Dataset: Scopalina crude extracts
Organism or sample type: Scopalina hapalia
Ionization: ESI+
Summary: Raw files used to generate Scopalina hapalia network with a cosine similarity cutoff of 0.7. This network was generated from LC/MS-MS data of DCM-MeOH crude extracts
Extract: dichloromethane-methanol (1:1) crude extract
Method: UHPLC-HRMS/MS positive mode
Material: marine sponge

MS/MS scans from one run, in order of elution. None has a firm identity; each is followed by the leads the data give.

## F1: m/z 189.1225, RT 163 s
45.034 (rel. int. 11) <C2H5O+ loss of C6H12N2O2>,
55.054 (rel. int. 12) <C4H7+ loss of C4H10N2O3>,
55.934 (rel. int. 20),
56.050 (rel. int. 6) <C3H6N+ loss of C5H11NO3>,
57.070 (rel. int. 6) <C4H9+ loss of C4H8N2O3>,
58.065 (rel. int. 11) <C3H8N+ loss of C5H9NO3>,
59.049 (rel. int. 29) <C3H7O+ loss of C5H10N2O2>,
62.929 (rel. int. 19),
69.070 (rel. int. 10) <C5H9+ loss of C3H8N2O3>,
70.064 (rel. int. 6) <C4H8N+ loss of C4H9NO3>,
72.937 (rel. int. 8),
82.065 (rel. int. 8) <C5H8N+ loss of C3H9NO3>,
86.096 (rel. int. 100) <C5H12N+ loss of C3H5NO3>,
87.091 (rel. int. 13) <C4H11N2+ loss of C4H6O3>,
87.100 (rel. int. 6),
91.054 (rel. int. 9) <C7H7+ loss of CH10N2O3>,
101.060 (rel. int. 9) <C5H9O2+ loss of C3H8N2O>,
108.958 (rel. int. 18),
117.058 (rel. int. 12) <C8H7N+•>,
118.066 (rel. int. 15) <C8H8N+ loss of H9NO3>,
126.970 (rel. int. 10),
131.974 (rel. int. 9)
Interpretation: Ion formula probably C8H17N2O3+.

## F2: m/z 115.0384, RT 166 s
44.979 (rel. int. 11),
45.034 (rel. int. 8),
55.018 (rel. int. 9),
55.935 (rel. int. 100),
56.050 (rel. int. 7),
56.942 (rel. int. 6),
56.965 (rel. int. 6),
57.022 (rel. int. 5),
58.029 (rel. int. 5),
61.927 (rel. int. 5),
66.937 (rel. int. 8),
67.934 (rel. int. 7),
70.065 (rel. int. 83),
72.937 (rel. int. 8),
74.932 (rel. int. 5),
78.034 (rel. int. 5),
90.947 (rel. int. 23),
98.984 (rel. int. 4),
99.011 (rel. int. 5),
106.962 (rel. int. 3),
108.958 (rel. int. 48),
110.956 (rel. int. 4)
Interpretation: Small ions: 78.034 C5H4N+, 55.018 C3H3O+, 45.034 C2H5O+. No confident formula. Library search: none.

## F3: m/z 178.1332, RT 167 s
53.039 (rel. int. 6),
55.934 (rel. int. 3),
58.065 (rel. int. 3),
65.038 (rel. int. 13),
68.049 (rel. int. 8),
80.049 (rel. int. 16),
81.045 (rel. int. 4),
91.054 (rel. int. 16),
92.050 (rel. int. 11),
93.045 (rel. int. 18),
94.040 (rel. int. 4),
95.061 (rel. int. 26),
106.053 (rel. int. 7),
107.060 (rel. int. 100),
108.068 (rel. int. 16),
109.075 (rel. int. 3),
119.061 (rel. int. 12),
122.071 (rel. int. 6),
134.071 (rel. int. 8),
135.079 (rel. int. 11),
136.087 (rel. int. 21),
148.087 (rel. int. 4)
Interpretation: Neutral losses: C3H6 to 136.087, C3H9N to 119.061. Small ions: 134.071 C7H8N3+, 122.071 C6H8N3+, 119.061 C7H7N2+, 107.060 C6H7N2+, 95.061 C5H7N2+, 93.045 C5H5N2+, 92.050 C6H6N+, 91.054 C7H7+, 80.049 C5H6N+, 68.049 C4H6N+, 65.038 C5H5+, 53.039 C4H5+. Ranked ion formulas (unconfirmed): C10H16N3+ (100% of fragment height). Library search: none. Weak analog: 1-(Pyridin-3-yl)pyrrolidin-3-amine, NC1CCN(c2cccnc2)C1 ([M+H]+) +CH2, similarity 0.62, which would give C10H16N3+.

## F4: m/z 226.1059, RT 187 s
55.054 (rel. int. 5) <C4H7+ loss of C7H9NO4>,
55.934 (rel. int. 6),
56.942 (rel. int. 5),
70.065 (rel. int. 16) <C4H8N+ loss of C7H8O4>,
79.054 (rel. int. 6) <C6H7+ loss of C5H9NO4>,
91.054 (rel. int. 14) <C7H7+ loss of C4H9NO4>,
93.057 (rel. int. 10) <C6H7N+•>,
94.066 (rel. int. 5) <C6H8N+ loss of C5H8O4>,
106.065 (rel. int. 100) <C7H8N+ loss of C4H8O4>,
107.069 (rel. int. 7),
108.958 (rel. int. 5),
118.065 (rel. int. 21) <C8H8N+ loss of C3H8O4>,
119.073 (rel. int. 71) <C8H9N+•>,
120.079 (rel. int. 13),
121.089 (rel. int. 6),
132.080 (rel. int. 6) <C9H10N+ loss of C2H6O4>,
133.089 (rel. int. 14) <C9H11N+•>,
134.061 (rel. int. 22) <C8H8NO+ loss of C3H8O3>,
134.097 (rel. int. 19) <C9H12N+ loss of C2H4O4>,
135.068 (rel. int. 28) <C8H9NO+•>,
136.075 (rel. int. 26) <C8H10NO+ loss of C3H6O3>,
150.092 (rel. int. 5) <C9H12NO+ loss of C2H4O3>
Interpretation: Likely formula C11H15NO4 ([M+H]+, ion C11H16NO4+).
Candidates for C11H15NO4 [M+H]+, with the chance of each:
3-[4-(dimethylamino)phenyl]-2,3-dihydroxypropanoic acid, CN(C)c1ccc(C(O)C(O)C(=O)O)cc1 (0.33)
not listed (0.67)

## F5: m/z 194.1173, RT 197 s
45.034 (rel. int. 13) <C2H5O+ loss of C9H11NO>,
53.038 (rel. int. 9) <C4H5+ loss of C7H11NO2>,
55.017 (rel. int. 2),
55.054 (rel. int. 3),
58.065 (rel. int. 19) <C3H8N+ loss of C8H8O2>,
59.049 (rel. int. 4),
59.074 (rel. int. 4),
64.927 (rel. int. 6),
73.028 (rel. int. 3),
77.039 (rel. int. 9) <C6H5+ loss of C5H11NO2>,
79.054 (rel. int. 7) <C6H7+ loss of C5H9NO2>,
80.049 (rel. int. 14) <C5H6N+ loss of C6H10O2>,
81.034 (rel. int. 2),
91.054 (rel. int. 4),
95.049 (rel. int. 4) <C6H7O+ loss of C5H9NO>,
98.060 (rel. int. 3),
105.033 (rel. int. 8) <C7H5O+ loss of C4H11NO>,
105.044 (rel. int. 2),
107.049 (rel. int. 100) <C7H7O+ loss of C4H9NO>,
108.053 (rel. int. 5),
123.964 (rel. int. 3),
135.044 (rel. int. 23) <C8H7O2+ loss of C3H9N>
Interpretation: Ion formula probably C11H16NO2+. This spectrum alone may not be enough to confirm it.
Candidates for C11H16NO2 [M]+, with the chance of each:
(4-carboxyphenyl)methyl-trimethylazanium, C[N+](C)(C)Cc1ccc(C(=O)O)cc1 (0.13)
C[N+](C)(C)CC(=O)c1ccc(O)cc1 (in silico) (0.03)
not listed (0.84)

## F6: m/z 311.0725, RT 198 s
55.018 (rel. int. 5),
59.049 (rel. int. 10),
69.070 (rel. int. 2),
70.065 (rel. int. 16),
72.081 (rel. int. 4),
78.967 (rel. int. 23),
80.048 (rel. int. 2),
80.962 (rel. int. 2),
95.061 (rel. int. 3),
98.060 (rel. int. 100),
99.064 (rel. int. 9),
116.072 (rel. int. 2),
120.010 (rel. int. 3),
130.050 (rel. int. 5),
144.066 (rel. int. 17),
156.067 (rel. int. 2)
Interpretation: Small ions: 98.060 C5H8NO+, 70.065 C4H8N+, 59.049 C3H7O+. No confident formula. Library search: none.

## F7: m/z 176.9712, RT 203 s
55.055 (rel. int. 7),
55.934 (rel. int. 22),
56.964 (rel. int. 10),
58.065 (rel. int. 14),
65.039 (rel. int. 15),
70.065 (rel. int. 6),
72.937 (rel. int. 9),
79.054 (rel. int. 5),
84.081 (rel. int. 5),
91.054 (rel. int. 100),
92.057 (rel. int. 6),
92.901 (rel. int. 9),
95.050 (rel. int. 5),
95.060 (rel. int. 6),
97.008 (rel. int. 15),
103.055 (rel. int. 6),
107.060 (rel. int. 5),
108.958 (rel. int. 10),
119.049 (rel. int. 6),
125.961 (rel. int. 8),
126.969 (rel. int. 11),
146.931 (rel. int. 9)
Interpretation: No confident formula. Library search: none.

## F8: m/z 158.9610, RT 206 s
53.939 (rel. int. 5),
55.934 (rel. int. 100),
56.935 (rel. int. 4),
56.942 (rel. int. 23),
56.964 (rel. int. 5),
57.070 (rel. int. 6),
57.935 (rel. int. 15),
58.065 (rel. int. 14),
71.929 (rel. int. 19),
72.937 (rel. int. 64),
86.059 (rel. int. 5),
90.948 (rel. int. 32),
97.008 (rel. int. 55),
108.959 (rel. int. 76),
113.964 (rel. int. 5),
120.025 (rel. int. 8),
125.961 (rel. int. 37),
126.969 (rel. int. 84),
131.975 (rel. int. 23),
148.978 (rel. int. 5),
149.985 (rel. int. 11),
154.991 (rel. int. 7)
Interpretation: Reads as inorganic or metal-containing ion.

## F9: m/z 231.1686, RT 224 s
53.039 (rel. int. 7) <C4H5+ loss of C7H18N2O3>,
55.054 (rel. int. 63) <C4H7+ loss of C7H16N2O3>,
55.934 (rel. int. 2),
56.049 (rel. int. 7) <C3H6N+ loss of C8H17NO3>,
57.057 (rel. int. 6),
57.069 (rel. int. 4) <C4H9+ loss of C7H14N2O3>,
68.050 (rel. int. 2),
69.069 (rel. int. 4) <C5H9+ loss of C6H14N2O3>,
70.065 (rel. int. 15) <C4H8N+ loss of C7H15NO3>,
72.081 (rel. int. 100) <C4H10N+ loss of C7H13NO3>,
73.083 (rel. int. 3),
74.059 (rel. int. 6) <C3H8NO+ loss of C8H15NO2>,
80.056 (rel. int. 2),
81.070 (rel. int. 3),
82.064 (rel. int. 2),
84.044 (rel. int. 4) <C4H6NO+ loss of C7H17NO2>,
84.082 (rel. int. 2),
86.096 (rel. int. 20) <C5H12N+ loss of C6H11NO3>,
95.049 (rel. int. 3),
98.097 (rel. int. 3),
105.034 (rel. int. 7) <C7H5O+ loss of C4H18N2O2>,
126.969 (rel. int. 3)
Interpretation: [M+H]+ of C11H22N2O3; a weak lead is Valylleucine, CC(C)CC(NC(=O)C(N)C(C)C)C(=O)O or something close to it. Class: Carboxylic acids and derivatives.
Candidates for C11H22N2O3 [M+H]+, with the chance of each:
Valylleucine, CC(C)CC(NC(=O)C(N)C(C)C)C(=O)O (0.57)
ValylIsoleucine, CCC(C)C(NC(=O)C(N)C(C)C)C(=O)O (0.04)
not listed (0.39)

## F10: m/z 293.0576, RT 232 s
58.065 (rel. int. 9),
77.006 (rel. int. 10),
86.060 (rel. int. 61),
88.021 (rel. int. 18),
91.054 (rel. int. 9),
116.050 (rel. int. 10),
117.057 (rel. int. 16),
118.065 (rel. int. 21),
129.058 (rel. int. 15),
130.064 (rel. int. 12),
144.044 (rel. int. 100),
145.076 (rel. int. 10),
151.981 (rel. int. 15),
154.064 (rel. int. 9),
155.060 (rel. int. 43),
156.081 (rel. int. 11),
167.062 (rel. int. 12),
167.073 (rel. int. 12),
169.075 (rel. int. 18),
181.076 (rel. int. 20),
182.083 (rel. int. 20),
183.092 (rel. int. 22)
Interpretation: Small ions: 156.081 C11H10N+, 145.076 C9H9N2+, 118.065 C8H8N+, 91.054 C7H7+, 86.060 C4H8NO+, 58.065 C3H8N+. Ranked ion formulas (unconfirmed): C13H13N2O4S+ (70% of fragment height). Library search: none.

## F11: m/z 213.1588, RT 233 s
45.034 (rel. int. 20) <C2H5O+ loss of C9H16N2O>,
55.054 (rel. int. 39) <C4H7+ loss of C7H14N2O2>,
55.934 (rel. int. 19),
56.049 (rel. int. 19) <C3H6N+ loss of C8H15NO2>,
58.065 (rel. int. 5) <C3H8N+ loss of C8H13NO2>,
58.960 (rel. int. 5),
69.070 (rel. int. 39) <C5H9+ loss of C6H12N2O2>,
70.065 (rel. int. 20) <C4H8N+ loss of C7H13NO2>,
71.086 (rel. int. 5) <C5H11+ loss of C6H10N2O2>,
72.081 (rel. int. 100) <C4H10N+ loss of C7H11NO2>,
72.937 (rel. int. 6),
73.084 (rel. int. 6),
81.070 (rel. int. 7) <C6H9+ loss of C5H12N2O2>,
84.081 (rel. int. 31) <C5H10N+ loss of C6H11NO2>,
90.903 (rel. int. 11),
91.054 (rel. int. 14) <C7H7+ loss of C4H14N2O2>,
98.096 (rel. int. 12) <C6H12N+ loss of C5H9NO2>,
122.084 (rel. int. 6),
126.969 (rel. int. 5),
144.934 (rel. int. 19),
155.060 (rel. int. 9),
167.951 (rel. int. 9)
Interpretation: Ion formula probably C11H21N2O2+.

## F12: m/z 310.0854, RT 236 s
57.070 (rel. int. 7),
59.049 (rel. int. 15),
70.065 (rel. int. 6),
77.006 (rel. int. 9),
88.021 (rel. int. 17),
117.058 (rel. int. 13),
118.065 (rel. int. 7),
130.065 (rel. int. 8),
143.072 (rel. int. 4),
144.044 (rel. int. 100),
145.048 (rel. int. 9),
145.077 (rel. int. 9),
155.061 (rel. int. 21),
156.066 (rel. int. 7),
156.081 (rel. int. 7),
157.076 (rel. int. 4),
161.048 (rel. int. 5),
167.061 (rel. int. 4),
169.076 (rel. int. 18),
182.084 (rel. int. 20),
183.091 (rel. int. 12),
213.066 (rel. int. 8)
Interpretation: Small ions: 130.065 C9H8N+, 118.065 C8H8N+, 70.065 C4H8N+, 59.049 C3H7O+, 57.070 C4H9+. No confident formula. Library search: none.

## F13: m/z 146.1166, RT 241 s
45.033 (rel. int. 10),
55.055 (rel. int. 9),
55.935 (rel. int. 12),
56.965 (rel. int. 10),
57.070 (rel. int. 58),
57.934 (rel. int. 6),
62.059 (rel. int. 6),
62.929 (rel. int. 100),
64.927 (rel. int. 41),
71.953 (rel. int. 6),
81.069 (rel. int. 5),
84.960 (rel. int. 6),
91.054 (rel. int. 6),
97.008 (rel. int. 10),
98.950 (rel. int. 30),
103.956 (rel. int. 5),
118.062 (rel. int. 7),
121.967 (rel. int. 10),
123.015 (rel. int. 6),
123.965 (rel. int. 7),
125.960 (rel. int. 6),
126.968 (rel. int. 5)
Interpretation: Ion formula C7H16NO2+; adduct and structure open. Some main peaks are unassigned, so the spectrum may be mixed.

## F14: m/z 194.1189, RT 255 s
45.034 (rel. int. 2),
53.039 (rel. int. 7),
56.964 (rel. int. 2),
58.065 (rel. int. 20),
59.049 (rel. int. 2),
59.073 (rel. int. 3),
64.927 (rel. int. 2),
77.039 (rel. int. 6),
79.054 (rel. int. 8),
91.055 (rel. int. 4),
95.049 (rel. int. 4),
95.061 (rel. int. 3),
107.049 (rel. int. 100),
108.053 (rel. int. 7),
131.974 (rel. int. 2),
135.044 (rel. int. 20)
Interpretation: Small ions: 107.049 C7H7O+, 79.054 C6H7+, 77.039 C6H5+, 58.065 C3H8N+, 53.039 C4H5+. No confident formula. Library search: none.

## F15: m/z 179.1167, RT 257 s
53.039 (rel. int. 7) <C4H5+ loss of C6H10N2O>,
54.947 (rel. int. 7),
55.054 (rel. int. 5) <C4H7+ loss of C6H8N2O>,
56.049 (rel. int. 5) <C3H6N+ loss of C7H9NO>,
58.065 (rel. int. 16) <C3H8N+ loss of C7H7NO>,
65.039 (rel. int. 17) <C5H5+ loss of C5H10N2O>,
67.042 (rel. int. 13),
68.050 (rel. int. 4) <C4H6N+ loss of C6H9NO>,
70.065 (rel. int. 42) <C4H8N+ loss of C6H7NO>,
79.054 (rel. int. 16) <C6H7+ loss of C4H8N2O>,
80.049 (rel. int. 4) <C5H6N+ loss of C5H9NO>,
82.065 (rel. int. 6) <C5H8N+ loss of C5H7NO>,
91.054 (rel. int. 100) <C7H7+ loss of C3H8N2O>,
92.058 (rel. int. 9),
103.054 (rel. int. 10) <C8H7+ loss of C2H8N2O>,
105.070 (rel. int. 14) <C8H9+ loss of C2H6N2O>,
106.963 (rel. int. 6),
108.958 (rel. int. 6),
110.060 (rel. int. 68) <C6H8NO+ loss of C4H7N>,
111.063 (rel. int. 7),
121.088 (rel. int. 4),
124.973 (rel. int. 6)
Interpretation: Ion formula probably C10H15N2O+.
